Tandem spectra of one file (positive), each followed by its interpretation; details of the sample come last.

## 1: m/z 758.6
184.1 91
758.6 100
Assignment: Ion formula probably C43H85NO7P+. This scan alone may not settle the call. tR 0.8 min.

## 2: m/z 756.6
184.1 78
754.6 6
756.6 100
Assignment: Composition C43H83NO7P+; not identified further. This scan alone may not settle the call. tR 0.8 min.

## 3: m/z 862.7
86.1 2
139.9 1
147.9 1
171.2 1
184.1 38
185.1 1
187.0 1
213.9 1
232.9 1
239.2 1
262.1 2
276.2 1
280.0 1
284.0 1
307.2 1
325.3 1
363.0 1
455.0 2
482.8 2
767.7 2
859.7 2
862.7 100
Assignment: Ion formula probably C51H93NO7P+. tR 0.9 min.

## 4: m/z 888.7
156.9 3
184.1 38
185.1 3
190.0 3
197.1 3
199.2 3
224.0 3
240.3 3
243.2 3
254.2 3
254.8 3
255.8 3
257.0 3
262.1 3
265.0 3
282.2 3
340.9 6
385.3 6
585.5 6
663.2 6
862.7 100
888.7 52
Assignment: Ion formula probably C53H95NO7P+. This scan alone may not settle the call. tR 0.9 min.

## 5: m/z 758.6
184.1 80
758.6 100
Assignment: Ion formula probably C43H85NO7P+. This scan alone may not settle the call. tR 0.9 min.

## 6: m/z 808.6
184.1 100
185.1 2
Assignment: Ion formula probably C42H83NO11P+. This scan alone may not settle the call. tR 1.0 min.
Ranked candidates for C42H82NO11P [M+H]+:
- CCCCCCCCCCCCCCCC(=O)OCC(COP(=O)([O-])OCC[N+](C)(C)C)OC(=O)CCCCCCCC1OOC(CCCCCCCC)O1 (0.28)
- other (0.72)

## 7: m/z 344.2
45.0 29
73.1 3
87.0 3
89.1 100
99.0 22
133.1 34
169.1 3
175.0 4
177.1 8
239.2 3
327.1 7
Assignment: Ion formula probably C18H34NO5+. The call may need more than this one scan. tR 1.2 min.

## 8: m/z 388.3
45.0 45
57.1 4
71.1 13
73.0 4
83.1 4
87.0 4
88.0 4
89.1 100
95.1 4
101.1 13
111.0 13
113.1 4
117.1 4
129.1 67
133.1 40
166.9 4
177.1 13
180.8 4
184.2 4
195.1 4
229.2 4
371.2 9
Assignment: Ion formula probably C20H38NO6+. The call may need more than this one scan. tR 1.4 min.

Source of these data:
Source: Homo sapiens
Instrument: ABI Sciex 6600 TripleTOF
Genotype: wild type
Material: breast cancer cells
Strain: MCF-7
Run details: chromatography: Reversed phase; ACQUITY UPLC BEH Amide (100 x 2.1mm,1.7um)
Title: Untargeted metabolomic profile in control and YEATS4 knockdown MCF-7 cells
